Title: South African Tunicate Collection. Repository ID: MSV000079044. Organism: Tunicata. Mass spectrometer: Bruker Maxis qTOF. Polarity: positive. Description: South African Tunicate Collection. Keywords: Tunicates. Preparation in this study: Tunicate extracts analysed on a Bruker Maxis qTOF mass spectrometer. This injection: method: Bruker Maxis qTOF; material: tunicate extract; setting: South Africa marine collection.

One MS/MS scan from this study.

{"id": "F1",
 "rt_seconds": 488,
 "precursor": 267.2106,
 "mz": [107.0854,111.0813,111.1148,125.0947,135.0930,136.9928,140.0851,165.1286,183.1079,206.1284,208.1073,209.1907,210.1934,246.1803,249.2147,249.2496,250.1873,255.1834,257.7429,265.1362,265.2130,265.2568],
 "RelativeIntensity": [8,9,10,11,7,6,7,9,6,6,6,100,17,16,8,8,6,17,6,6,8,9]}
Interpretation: Fragments with one fitting formula: 107.0854 C8H11+. No confident formula. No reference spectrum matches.
